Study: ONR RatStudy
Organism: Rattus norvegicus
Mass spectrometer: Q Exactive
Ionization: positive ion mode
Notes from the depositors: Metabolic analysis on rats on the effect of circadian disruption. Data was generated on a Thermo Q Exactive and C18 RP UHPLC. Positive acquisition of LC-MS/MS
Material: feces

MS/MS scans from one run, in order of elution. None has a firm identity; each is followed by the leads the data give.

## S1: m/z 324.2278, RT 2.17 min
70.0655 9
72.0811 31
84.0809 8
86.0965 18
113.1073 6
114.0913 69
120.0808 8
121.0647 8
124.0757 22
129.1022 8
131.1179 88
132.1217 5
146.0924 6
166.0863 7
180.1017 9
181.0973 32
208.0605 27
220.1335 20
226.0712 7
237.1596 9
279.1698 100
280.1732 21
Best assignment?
Losses from the precursor: C2H7N to 279.1698. Fragments with one fitting formula: 120.0808 C8H10N+, 113.1073 C6H13N2+, 86.0965 C5H12N+, 84.0809 C5H10N+, 72.0811 C4H10N+, 70.0655 C4H8N+. Candidate ion formulas, none certain: C17H30N3O3+ 0.33.

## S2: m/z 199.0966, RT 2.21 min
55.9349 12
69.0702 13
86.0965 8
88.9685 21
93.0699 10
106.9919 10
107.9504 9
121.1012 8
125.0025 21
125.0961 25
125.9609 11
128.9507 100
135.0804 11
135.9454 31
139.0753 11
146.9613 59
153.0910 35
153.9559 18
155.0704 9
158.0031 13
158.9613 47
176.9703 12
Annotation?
Ion formula C10H15O4+; adduct and structure open. A better scan would help confirm this. Some main peaks are unassigned, so the spectrum may be mixed.

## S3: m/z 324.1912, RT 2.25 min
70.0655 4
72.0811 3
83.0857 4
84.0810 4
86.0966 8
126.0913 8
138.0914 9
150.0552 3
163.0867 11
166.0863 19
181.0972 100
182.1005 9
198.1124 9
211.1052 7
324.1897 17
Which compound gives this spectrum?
Ion formula probably C14H27N3NaO4+. A better scan would help confirm this.
Peak formulas, by exact mass: 83.0857 C6H11+ | 86.0966 C5H12N+ | 126.0913 C7H12NO+ | 138.0914 C8H12NO+ | 163.0867 C9H11N2O+ | 166.0863 C9H12NO2+ | 181.0972 C9H13N2O2+ | 198.1124 C10H16NO3+ | 211.1052 C8H16N2NaO3+ | 324.1897 C14H27N3NaO4+ precursor

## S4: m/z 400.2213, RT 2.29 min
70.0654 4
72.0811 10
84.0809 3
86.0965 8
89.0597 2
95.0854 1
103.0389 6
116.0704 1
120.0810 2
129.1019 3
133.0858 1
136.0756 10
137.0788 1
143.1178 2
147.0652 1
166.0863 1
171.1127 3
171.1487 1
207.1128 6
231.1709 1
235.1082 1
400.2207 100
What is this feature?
Fragments with one fitting formula: 120.0810 C8H10N+, 116.0704 C5H10NO2+, 103.0389 C4H7O3+, 95.0854 C7H11+, 89.0597 C4H9O2+, 86.0965 C5H12N+, 84.0809 C5H10N+, 72.0811 C4H10N+, 70.0654 C4H8N+.

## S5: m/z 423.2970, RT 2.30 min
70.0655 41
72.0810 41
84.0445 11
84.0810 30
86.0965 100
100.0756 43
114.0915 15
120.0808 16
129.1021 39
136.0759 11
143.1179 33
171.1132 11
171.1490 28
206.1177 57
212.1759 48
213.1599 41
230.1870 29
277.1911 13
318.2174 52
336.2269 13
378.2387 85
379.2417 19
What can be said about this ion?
Ion formula probably C22H39N4O4+.
Peak formulas, by exact mass: 70.0655 C4H8N+ | 72.0810 C4H10N+ | 84.0445 C4H6NO+ | 84.0810 C5H10N+ | 86.0965 C5H12N+ | 100.0756 C5H10NO+ | 114.0915 C6H12NO+ | 120.0808 C8H10N+ | 129.1021 C6H13N2O+ | 136.0759 C8H10NO+ | 143.1179 C7H15N2O+ | 171.1132 C8H15N2O2+ | 171.1490 C9H19N2O+ | 206.1177 C12H16NO2+ | 212.1759 C11H22N3O+ | 213.1599 C11H21N2O2+ | 230.1870 C11H24N3O2+ | 277.1911 C16H25N2O2+ | 318.2174 C18H28N3O2+ | 336.2269 C18H30N3O3+ | 378.2387 C20H32N3O4+

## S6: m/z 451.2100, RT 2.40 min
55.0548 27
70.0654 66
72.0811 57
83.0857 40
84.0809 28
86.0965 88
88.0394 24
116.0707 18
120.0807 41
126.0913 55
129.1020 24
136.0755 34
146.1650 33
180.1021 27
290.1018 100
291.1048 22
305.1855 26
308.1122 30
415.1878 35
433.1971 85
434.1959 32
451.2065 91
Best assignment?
Ion formula probably C22H31N2O8+.
Peak formulas, by exact mass: 55.0548 C4H7+ | 70.0654 C4H8N+ | 72.0811 C4H10N+ | 83.0857 C6H11+ | 84.0809 C5H10N+ | 86.0965 C5H12N+ | 88.0394 C3H6NO2+ | 116.0707 C5H10NO2+ | 120.0807 C8H10N+ | 126.0913 C7H12NO+ | 129.1020 C6H13N2O+ | 136.0755 C8H10NO+ | 180.1021 C10H14NO2+ | 290.1018 C15H16NO5+ | 305.1855 C17H25N2O3+ | 308.1122 C15H18NO6+ | 415.1878 C22H27N2O6+ | 433.1971 C22H29N2O7+ | 451.2065 C22H31N2O8+ precursor

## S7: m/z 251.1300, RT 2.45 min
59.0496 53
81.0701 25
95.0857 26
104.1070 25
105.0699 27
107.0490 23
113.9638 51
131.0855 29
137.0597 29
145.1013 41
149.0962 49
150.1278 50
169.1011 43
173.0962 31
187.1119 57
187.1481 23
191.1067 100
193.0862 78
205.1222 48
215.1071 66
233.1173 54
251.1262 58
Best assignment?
Fragments with one fitting formula: 150.1278 C10H16N+, 145.1013 C11H13+, 131.0855 C10H11+, 105.0699 C8H9+, 95.0857 C7H11+, 81.0701 C6H9+, 59.0496 C3H7O+.

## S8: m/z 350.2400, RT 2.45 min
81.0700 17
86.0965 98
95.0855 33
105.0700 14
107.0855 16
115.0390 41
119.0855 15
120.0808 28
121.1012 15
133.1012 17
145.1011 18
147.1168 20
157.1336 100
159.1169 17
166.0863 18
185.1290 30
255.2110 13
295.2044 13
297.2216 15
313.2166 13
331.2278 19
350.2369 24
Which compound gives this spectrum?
Fragments with one fitting formula: 147.1168 C11H15+, 145.1011 C11H13+, 133.1012 C10H13+, 121.1012 C9H13+, 120.0808 C8H10N+, 119.0855 C9H11+, 115.0390 C5H7O3+, 107.0855 C8H11+, 105.0700 C8H9+, 95.0855 C7H11+, 86.0965 C5H12N+, 81.0700 C6H9+.

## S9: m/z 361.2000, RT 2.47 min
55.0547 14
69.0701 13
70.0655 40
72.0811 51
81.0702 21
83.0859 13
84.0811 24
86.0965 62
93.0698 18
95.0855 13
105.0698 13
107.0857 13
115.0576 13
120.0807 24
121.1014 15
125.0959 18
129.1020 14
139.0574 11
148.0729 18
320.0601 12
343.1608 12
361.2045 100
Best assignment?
Fragments with one fitting formula: 121.1014 C9H13+, 120.0807 C8H10N+, 107.0857 C8H11+, 105.0698 C8H9+, 95.0855 C7H11+, 93.0698 C7H9+, 86.0965 C5H12N+, 84.0811 C5H10N+, 83.0859 C6H11+, 81.0702 C6H9+, 72.0811 C4H10N+, 70.0655 C4H8N+, 69.0701 C5H9+, 55.0547 C4H7+.

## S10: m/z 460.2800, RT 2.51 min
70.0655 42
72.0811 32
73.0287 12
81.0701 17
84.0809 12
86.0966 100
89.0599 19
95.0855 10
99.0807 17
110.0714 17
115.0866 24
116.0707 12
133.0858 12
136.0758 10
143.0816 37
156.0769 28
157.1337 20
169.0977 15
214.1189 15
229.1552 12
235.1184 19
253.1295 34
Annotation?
Fragments with one fitting formula: 157.1337 C8H17N2O+, 143.0816 C6H11N2O2+, 116.0707 C5H10NO2+, 115.0866 C5H11N2O+, 99.0807 C6H11O+, 95.0855 C7H11+, 89.0599 C4H9O2+, 86.0966 C5H12N+, 84.0809 C5H10N+, 81.0701 C6H9+, 73.0287 C3H5O2+, 72.0811 C4H10N+, 70.0655 C4H8N+. Candidate ion formulas, none certain: C25H38N3O5+ 0.20.

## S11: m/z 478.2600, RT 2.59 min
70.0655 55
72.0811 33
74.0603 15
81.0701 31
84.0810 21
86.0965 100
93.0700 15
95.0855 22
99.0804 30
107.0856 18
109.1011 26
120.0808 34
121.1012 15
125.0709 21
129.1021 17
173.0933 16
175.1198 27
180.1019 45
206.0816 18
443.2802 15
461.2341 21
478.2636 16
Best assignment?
Losses from the precursor: NH3 to 461.2341. Fragments with one fitting formula: 121.1012 C9H13+, 120.0808 C8H10N+, 109.1011 C8H13+, 107.0856 C8H11+, 95.0855 C7H11+, 93.0700 C7H9+, 86.0965 C5H12N+, 84.0810 C5H10N+, 81.0701 C6H9+, 74.0603 C3H8NO+, 72.0811 C4H10N+, 70.0655 C4H8N+.

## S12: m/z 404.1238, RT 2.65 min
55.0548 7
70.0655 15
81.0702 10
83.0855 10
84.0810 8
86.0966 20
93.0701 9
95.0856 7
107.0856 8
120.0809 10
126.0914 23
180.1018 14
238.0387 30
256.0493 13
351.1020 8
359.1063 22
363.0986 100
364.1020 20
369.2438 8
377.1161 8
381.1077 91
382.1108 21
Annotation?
Ion formula probably C22H18N3O5+.

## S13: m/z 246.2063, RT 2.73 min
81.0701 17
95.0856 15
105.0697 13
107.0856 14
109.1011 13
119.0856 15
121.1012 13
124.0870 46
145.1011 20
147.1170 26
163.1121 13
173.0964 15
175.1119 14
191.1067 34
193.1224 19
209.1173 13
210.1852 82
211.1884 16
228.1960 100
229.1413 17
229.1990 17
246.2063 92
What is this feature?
Likely formula C13H27NO3 ([M+H]+, ion C13H28NO3+).
Peak formulas, by exact mass: 81.0701 C6H9+ | 95.0856 C7H11+ | 105.0697 C8H9+ | 107.0856 C8H11+ | 109.1011 C8H13+ | 119.0856 C9H11+ | 121.1012 C9H13+ | 147.1170 C11H15+ | 210.1852 C13H24NO+ | 228.1960 C13H26NO2+ | 246.2063 C13H28NO3+ precursor

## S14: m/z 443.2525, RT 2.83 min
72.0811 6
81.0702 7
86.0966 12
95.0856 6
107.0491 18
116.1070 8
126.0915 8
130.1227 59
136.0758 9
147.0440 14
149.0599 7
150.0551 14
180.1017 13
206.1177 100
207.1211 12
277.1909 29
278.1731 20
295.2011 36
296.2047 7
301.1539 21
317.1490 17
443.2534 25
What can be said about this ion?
Likely formula C25H34N2O5 ([M+H]+, ion C25H35N2O5+).
Peak formulas, by exact mass: 72.0811 C4H10N+ | 81.0702 C6H9+ | 86.0966 C5H12N+ | 95.0856 C7H11+ | 107.0491 C7H7O+ | 116.1070 C6H14NO+ | 126.0915 C7H12NO+ | 130.1227 C7H16NO+ | 136.0758 C8H10NO+ | 147.0440 C9H7O2+ | 149.0599 C9H9O2+ | 150.0551 C8H8NO2+ | 180.1017 C10H14NO2+ | 206.1177 C12H16NO2+ | 277.1909 C16H25N2O2+ | 295.2011 C16H27N2O3+ | 301.1539 C17H21N2O3+ | 317.1490 C17H21N2O4+ | 443.2534 C25H35N2O5+ precursor
Possible structures for C25H34N2O5 [M+H]+ (probability): O=C(CCc1ccc(O)cc1)NCCCN(CCCCO)C(=O)CCc1ccc(O)cc1 (in silico): 0.18 | something else: 0.82

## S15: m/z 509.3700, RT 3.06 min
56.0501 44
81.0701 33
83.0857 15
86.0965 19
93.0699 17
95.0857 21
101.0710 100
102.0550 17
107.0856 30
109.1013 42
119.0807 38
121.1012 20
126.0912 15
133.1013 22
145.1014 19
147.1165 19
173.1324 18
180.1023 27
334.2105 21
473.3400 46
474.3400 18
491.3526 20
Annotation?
Fragments with one fitting formula: 173.1324 C13H17+, 147.1165 C11H15+, 145.1014 C11H13+, 133.1013 C10H13+, 121.1012 C9H13+, 119.0807 C4H11N2O2+, 109.1013 C8H13+, 107.0856 C8H11+, 102.0550 C4H8NO2+, 101.0710 C4H9N2O+, 95.0857 C7H11+, 93.0699 C7H9+, 86.0965 C5H12N+, 83.0857 C6H11+, 81.0701 C6H9+, 56.0501 C3H6N+.

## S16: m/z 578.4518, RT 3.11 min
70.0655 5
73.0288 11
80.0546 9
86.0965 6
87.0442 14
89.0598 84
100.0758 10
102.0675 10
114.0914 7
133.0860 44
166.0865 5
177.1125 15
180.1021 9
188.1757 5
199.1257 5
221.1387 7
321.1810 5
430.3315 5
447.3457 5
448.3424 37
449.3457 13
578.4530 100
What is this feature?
Tentatively CC(=O)NCCCCNCCCNC(=O)CCC(C)C1CCC2C3C(O)C(O)C4CC(O)CCC4(C)C3CCC12C or a related isomer (C33H59N3O5, [M+H]+).
Peak formulas, by exact mass: 70.0655 C4H8N+ | 73.0288 C3H5O2+ | 86.0965 C5H12N+ | 87.0442 C4H7O2+ | 100.0758 C5H10NO+ | 114.0914 C6H12NO+ | 166.0865 C9H12NO2+ | 180.1021 C10H14NO2+ | 188.1757 C9H22N3O+ | 321.1810 C17H25N2O4+ | 430.3315 C27H44NO3+ | 447.3457 C28H47O4+ | 448.3424 C27H46NO4+ | 578.4530 C33H60N3O5+ precursor
Possible structures for C33H59N3O5 [M+H]+ (probability): CC(=O)NCCCCNCCCNC(=O)CCC(C)C1CCC2C3C(O)C(O)C4CC(O)CCC4(C)C3CCC12C: 0.40 | N-acetyl-spermidine-CA, CC(=O)NCCCCNCCCNC(=O)CCC(C)C1CCC2C3C(O)CC4CC(O)CCC4(C)C3CC(O)C12C: 0.05 | something else: 0.55

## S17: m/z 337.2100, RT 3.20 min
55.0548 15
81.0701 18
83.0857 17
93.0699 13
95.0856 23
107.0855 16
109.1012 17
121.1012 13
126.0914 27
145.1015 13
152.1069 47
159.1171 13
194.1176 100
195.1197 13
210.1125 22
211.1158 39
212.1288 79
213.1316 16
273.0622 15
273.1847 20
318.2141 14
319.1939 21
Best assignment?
Ion formula probably C18H29N2O4+.
Peak formulas, by exact mass: 55.0548 C4H7+ | 81.0701 C6H9+ | 83.0857 C6H11+ | 93.0699 C7H9+ | 95.0856 C7H11+ | 107.0855 C8H11+ | 109.1012 C8H13+ | 121.1012 C9H13+ | 126.0914 C7H12NO+ | 145.1015 C11H13+ | 152.1069 C9H14NO+ | 159.1171 C12H15+ | 194.1176 C11H16NO2+ | 210.1125 C11H16NO3+ | 212.1288 C11H18NO3+

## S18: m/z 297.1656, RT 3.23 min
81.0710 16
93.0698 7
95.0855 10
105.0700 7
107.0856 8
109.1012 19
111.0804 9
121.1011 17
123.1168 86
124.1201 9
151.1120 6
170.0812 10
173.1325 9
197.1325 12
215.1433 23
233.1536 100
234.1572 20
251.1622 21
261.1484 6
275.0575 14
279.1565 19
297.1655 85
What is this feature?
Ion formula probably C14H26NaO5+. A better scan would help confirm this.

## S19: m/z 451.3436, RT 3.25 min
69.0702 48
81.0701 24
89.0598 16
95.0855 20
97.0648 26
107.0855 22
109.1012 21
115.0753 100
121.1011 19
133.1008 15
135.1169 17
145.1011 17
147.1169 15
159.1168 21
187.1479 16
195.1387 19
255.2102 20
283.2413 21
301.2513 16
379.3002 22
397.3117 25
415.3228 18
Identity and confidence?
Likely formula C27H46O5 ([M+H]+, ion C27H47O5+).
Peak formulas, by exact mass: 69.0702 C5H9+ | 81.0701 C6H9+ | 95.0855 C7H11+ | 97.0648 C6H9O+ | 107.0855 C8H11+ | 109.1012 C8H13+ | 115.0753 C6H11O2+ | 121.1011 C9H13+ | 133.1008 C10H13+ | 135.1169 C10H15+ | 145.1011 C11H13+ | 147.1169 C11H15+ | 159.1168 C12H15+ | 187.1479 C14H19+ | 195.1387 C12H19O2+ | 301.2513 C21H33O+ | 379.3002 C27H39O+ | 397.3117 C27H41O2+ | 415.3228 C27H43O3+

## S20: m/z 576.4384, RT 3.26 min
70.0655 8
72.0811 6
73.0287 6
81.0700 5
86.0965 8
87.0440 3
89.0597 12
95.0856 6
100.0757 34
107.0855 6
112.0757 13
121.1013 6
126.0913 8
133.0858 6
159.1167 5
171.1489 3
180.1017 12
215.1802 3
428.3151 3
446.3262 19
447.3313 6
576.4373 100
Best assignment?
Likely formula C33H57N3O5 ([M+H]+, ion C33H58N3O5+).
Peak formulas, by exact mass: 70.0655 C4H8N+ | 72.0811 C4H10N+ | 73.0287 C3H5O2+ | 81.0700 C6H9+ | 86.0965 C5H12N+ | 87.0440 C4H7O2+ | 95.0856 C7H11+ | 100.0757 C5H10NO+ | 107.0855 C8H11+ | 112.0757 C6H10NO+ | 121.1013 C9H13+ | 126.0913 C7H12NO+ | 159.1167 C12H15+ | 171.1489 C9H19N2O+ | 180.1017 C10H14NO2+ | 215.1802 C16H23+ | 428.3151 C27H42NO3+ | 446.3262 C27H44NO4+ | 576.4373 C33H58N3O5+ precursor
Possible structures for C33H57N3O5 [M+H]+ (probability): CC(=O)NCCCCNCCCNC(=O)CCC(C)C1CCC2C3C(O)CC4CC(O)CCC4(C)C3CC(=O)C12C (in silico): 0.07 | CC(=O)NCCCNCCCCNC(=O)CCC(C)C1CCC2C3C(O)CC4CC(O)CCC4(C)C3CC(=O)C12C (in silico): 0.03 | something else: 0.90

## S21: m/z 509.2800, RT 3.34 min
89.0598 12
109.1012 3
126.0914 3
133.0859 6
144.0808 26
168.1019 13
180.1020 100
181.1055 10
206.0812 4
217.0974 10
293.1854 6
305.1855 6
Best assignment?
Fragments with one fitting formula: 144.0808 C10H10N+, 89.0598 C4H9O2+.

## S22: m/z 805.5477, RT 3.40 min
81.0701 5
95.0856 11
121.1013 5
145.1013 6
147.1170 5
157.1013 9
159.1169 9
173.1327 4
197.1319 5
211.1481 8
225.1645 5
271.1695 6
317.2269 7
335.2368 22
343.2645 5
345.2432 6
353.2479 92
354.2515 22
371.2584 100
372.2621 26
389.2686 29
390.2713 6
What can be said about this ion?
Fragments with one fitting formula: 159.1169 C12H15+, 157.1013 C12H13+, 145.1013 C11H13+, 95.0856 C7H11+, 81.0701 C6H9+.
